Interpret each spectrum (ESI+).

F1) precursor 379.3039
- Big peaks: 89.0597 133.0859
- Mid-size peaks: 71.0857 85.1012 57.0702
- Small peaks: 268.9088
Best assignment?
Tentatively 2-[2-[2-[2-(2-decoxyethoxy)ethoxy]ethoxy]ethoxy]ethanol, CCCCCCCCCCOCCOCCOCCOCCOCCO or a related isomer (C20H42O6, [M+H]+). Confidence 0.62. Eluted at 437 s.
Possible structures for C20H42O6 [M+H]+ (probability): 2-[2-[2-[2-(2-decoxyethoxy)ethoxy]ethoxy]ethoxy]ethanol, CCCCCCCCCCOCCOCCOCCOCCOCCO, p=0.62; CCCCCCC(C)CCOCCOCCOCCOCCOCCO, p=0.03; other, p=0.35
Assigned peaks: 133.0859 C6H13O3+; 89.0597 C4H9O2+; 85.1012 C6H13+; 71.0857 C5H11+; 57.0702 C4H9+

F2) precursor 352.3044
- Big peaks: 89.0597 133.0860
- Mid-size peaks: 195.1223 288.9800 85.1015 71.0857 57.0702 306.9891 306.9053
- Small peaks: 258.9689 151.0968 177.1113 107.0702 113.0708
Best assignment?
Tentatively 2-[2-[2-(2-decoxyethoxy)ethoxy]ethoxy]ethanol, CCCCCCCCCCOCCOCCOCCOCCO or a related isomer (C18H38O5, [M+NH4]+). Class: Organooxygen compounds. Confidence 0.56. Eluted at 437 s.
Possible structures for C18H38O5 [M+NH4]+ (probability): 2-[2-[2-(2-decoxyethoxy)ethoxy]ethoxy]ethanol, CCCCCCCCCCOCCOCCOCCOCCO, p=0.56; 2-[2-[2-[2-(8-methylnonoxy)ethoxy]ethoxy]ethoxy]ethanol, CC(C)CCCCCCCOCCOCCOCCOCCO, p=0.08; other, p=0.36
Assigned peaks: 195.1223 C8H19O5+; 151.0968 C6H15O4+; 107.0702 C4H11O3+; 85.1015 C6H13+; 71.0857 C5H11+; 57.0702 C4H9+

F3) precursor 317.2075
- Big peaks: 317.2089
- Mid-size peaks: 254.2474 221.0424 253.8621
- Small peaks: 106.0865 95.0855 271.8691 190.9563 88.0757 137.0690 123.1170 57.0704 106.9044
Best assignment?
The ion is C18H30NaO3+. This ion alone may not settle the call. Eluted at 439 s.

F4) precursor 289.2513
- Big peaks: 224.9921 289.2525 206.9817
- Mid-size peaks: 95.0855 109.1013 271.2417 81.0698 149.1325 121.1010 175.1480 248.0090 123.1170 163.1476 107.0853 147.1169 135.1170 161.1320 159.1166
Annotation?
The ion is C20H33O+. Confidence 1.00. Eluted at 440 s.
Assigned peaks: 289.2525 C20H33O+ (precursor); 271.2417 C20H31+ (loss of H2O); 175.1480 C13H19+; 163.1476 C12H19+; 161.1320 C12H17+; 159.1166 C12H15+; 149.1325 C11H17+; 147.1169 C11H15+; 135.1170 C10H15+; 123.1170 C9H15+; 121.1010 C9H13+; 109.1013 C8H13+; 107.0853 C8H11+; 95.0855 C7H11+; 81.0698 C6H9+

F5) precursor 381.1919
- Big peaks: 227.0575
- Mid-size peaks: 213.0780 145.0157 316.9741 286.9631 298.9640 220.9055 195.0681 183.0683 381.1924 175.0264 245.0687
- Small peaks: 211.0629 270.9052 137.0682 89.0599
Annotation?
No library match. Candidate ion formulas, none certain: C19H30N2O4P+ 0.15. Eluted at 440 s.

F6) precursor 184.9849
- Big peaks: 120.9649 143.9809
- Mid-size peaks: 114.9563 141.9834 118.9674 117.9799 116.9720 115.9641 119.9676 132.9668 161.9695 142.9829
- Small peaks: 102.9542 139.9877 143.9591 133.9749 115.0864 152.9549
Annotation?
Reads as inorganic or metal-containing ion. Confidence 0.80. Eluted at 441 s.

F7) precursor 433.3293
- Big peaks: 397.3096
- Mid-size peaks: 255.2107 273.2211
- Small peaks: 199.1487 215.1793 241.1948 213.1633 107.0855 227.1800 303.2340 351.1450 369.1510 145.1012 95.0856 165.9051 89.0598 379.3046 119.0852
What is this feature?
Ion C27H45O4+, likely [M+H]+ of C27H44O4; structure open. A better scan would help confirm this. Confidence 0.89. Eluted at 442 s.
Assigned peaks: 397.3096 C27H41O2+ (loss of 2 H2O); 273.2211 C19H29O+; 255.2107 C19H27+; 241.1948 C18H25+; 227.1800 C17H23+; 215.1793 C16H23+; 213.1633 C16H21+; 199.1487 C15H19+; 145.1012 C11H13+; 119.0852 C9H11+; 107.0855 C8H11+; 95.0856 C7H11+

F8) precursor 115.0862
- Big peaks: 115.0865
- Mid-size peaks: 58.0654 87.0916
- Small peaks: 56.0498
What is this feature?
Tentatively 1,3-Dimethyl-2-imidazolidinone, CN1CCN(C)C1=O (C5H10N2O, [M+H]+). Confidence 0.68. Eluted at 444 s.
Possible structures for C5H10N2O [M+H]+ (probability): 1,3-Dimethyl-2-imidazolidinone, CN1CCN(C)C1=O, p=0.68; 1-methylpiperazin-2-one, CN1CCNCC1=O, p=0.07; other, p=0.25
Assigned peaks: 115.0865 C5H11N2O+ (precursor); 87.0916 C4H11N2+ (loss of CO); 58.0654 C3H8N+ (loss of C2H3NO); 56.0498 C3H6N+ (loss of C2H5NO)

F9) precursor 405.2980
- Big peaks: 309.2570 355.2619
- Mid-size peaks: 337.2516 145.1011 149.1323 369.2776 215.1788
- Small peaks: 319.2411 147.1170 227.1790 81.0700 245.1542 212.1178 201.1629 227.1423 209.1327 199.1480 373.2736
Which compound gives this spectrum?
Tentatively methyl (3alpha)-3-hydroxy-12-oxocholan-24-oate, COC(=O)CCC(C)C1CCC2C3CCC4CC(O)CCC4(C)C3CC(=O)C12C (C25H40O4, [M+H]+). Class: Steroids and steroid derivatives. Confidence 0.52. Eluted at 447 s.
Possible structures for C25H40O4 [M+H]+ (probability): methyl (3alpha)-3-hydroxy-12-oxocholan-24-oate, COC(=O)CCC(C)C1CCC2C3CCC4CC(O)CCC4(C)C3CC(=O)C12C, p=0.52; COC1CCC2(C)C(CCC3C2CC(=O)C2(C)C(C(C)CCC(=O)O)CCC32)C1, p=0.09; COC(=O)CCC(C)C1CCC2C3CCC4CCCCC4(C)C3C(O)C(=O)C12C, p=0.08; COC(=O)CCC(C)C1CCC2C3C(=O)CC4CC(O)CCC4(C)C3CCC12C, p=0.04; other, p=0.27
Assigned peaks: 373.2736 C24H37O3+ (loss of CH4O); 369.2776 C25H37O2+ (loss of 2 H2O); 337.2516 C24H33O+ (loss of CH8O3); 319.2411 C24H31+ (loss of CH10O4); 309.2570 C23H33+ (loss of C2H8O4); 245.1542 C16H21O2+; 227.1790 C17H23+; 215.1788 C16H23+; 209.1327 C16H17+; 201.1629 C15H21+; 199.1480 C15H19+; 149.1323 C11H17+; 147.1170 C11H15+; 145.1011 C11H13+; 81.0700 C6H9+

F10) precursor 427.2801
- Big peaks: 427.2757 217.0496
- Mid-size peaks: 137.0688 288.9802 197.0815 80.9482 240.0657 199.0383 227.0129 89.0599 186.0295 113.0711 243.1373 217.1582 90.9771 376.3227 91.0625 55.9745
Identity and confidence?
The ion is C25H40NaO4+. This ion alone may not settle the call. Eluted at 447 s.

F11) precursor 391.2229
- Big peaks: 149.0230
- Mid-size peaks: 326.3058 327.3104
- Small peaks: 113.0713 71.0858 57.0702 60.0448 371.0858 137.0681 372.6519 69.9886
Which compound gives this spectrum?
The ion is C21H36KO4+. This ion alone may not settle the call. Eluted at 447 s.

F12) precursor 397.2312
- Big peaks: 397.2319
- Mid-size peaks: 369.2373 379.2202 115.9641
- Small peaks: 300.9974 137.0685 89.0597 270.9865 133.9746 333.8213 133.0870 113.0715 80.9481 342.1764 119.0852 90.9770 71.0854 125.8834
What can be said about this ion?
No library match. Formula: undetermined. Losses from the precursor: CO to 369.2373. Small ions: 119.0852 C9H11+, 89.0597 C4H9O2+, 71.0854 C5H11+. Commonly read as 89.0597 (polyethylene glycol unit), though other structures fit. Eluted at 447 s.

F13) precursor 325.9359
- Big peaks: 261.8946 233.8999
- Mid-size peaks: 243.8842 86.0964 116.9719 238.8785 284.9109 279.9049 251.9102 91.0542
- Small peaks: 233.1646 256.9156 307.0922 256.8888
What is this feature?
Reads as inorganic or metal-containing ion. Confidence 0.80. Eluted at 448 s.

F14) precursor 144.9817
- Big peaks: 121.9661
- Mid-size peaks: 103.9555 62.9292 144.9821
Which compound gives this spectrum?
Reads as inorganic or metal-containing ion. Confidence 0.80. Eluted at 448 s.

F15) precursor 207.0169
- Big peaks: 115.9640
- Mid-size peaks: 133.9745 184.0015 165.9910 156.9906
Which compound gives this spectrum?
Reads as inorganic or metal-containing ion. Confidence 0.80. Eluted at 449 s.

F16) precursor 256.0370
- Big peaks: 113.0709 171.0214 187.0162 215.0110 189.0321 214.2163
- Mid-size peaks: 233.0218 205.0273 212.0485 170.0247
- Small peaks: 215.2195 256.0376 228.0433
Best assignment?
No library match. Formula: undetermined. Losses from the precursor: CO2 to 212.0485. Small ions: 113.0709 C5H9N2O+. Eluted at 450 s.

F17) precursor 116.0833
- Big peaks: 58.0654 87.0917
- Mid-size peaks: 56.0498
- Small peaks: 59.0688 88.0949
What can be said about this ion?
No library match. Formula: undetermined. Small ions: 58.0654 C3H8N+, 56.0498 C3H6N+. Eluted at 451 s.

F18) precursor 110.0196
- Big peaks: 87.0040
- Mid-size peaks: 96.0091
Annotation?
Reads as magnesium adduct ion (MgC2H4N3O+). Confidence 0.92. Eluted at 452 s.

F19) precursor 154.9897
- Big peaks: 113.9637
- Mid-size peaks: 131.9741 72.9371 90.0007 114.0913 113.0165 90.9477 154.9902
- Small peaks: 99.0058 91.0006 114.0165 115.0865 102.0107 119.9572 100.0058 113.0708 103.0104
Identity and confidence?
Reads as iron adduct ion (FeC4H7N2O+). Confidence 0.91. Eluted at 452 s.

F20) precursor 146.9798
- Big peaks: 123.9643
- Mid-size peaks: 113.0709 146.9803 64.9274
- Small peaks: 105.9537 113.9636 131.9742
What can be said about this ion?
Reads as inorganic or metal-containing ion. Confidence 0.80. Eluted at 453 s.

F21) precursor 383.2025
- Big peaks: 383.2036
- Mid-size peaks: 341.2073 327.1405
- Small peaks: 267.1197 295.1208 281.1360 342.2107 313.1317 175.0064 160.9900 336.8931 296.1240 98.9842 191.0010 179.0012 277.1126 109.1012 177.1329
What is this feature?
The ion is C18H32NaO7+. Eluted at 453 s.

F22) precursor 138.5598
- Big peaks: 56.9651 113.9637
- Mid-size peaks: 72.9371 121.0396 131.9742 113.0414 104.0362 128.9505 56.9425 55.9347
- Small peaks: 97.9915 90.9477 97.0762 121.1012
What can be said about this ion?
Reads as inorganic or metal-containing ion. Confidence 0.80. Eluted at 453 s.

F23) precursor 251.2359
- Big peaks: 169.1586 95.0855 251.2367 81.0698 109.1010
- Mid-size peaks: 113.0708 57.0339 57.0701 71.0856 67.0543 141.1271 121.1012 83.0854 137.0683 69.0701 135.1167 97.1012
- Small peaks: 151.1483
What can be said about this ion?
Ion C17H31O+, likely [M+H]+ of C17H30O; structure open. Confidence 0.85. Eluted at 456 s.
Possible structures for C17H30O [M+H]+ (probability): CCCCCCCCC(=O)C=CC1CCCCC1 (in silico), p=0.11; other, p=0.89
Assigned peaks: 251.2367 C17H31O+ (precursor); 169.1586 C11H21O+ (loss of C6H10); 151.1483 C11H19+; 141.1271 C9H17O+; 135.1167 C10H15+; 121.1012 C9H13+; 109.1010 C8H13+; 97.1012 C7H13+; 95.0855 C7H11+; 83.0854 C6H11+; 81.0698 C6H9+; 71.0856 C5H11+; 69.0701 C5H9+; 67.0543 C5H7+; 57.0701 C4H9+; 57.0339 C3H5O+

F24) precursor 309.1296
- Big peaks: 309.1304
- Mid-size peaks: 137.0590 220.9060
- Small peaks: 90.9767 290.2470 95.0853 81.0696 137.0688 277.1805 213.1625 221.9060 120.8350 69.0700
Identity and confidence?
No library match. Formula: undetermined. Small ions: 95.0853 C7H11+, 81.0696 C6H9+, 69.0700 C5H9+. Eluted at 457 s.

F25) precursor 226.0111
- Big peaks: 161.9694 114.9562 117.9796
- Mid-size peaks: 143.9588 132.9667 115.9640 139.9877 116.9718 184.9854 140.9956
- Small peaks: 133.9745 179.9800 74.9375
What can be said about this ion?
Reads as inorganic or metal-containing ion. Confidence 0.80. Eluted at 457 s.

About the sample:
Organism or sample type: Pan troglodytes
Mass spectrometer: Q Exactive
Sample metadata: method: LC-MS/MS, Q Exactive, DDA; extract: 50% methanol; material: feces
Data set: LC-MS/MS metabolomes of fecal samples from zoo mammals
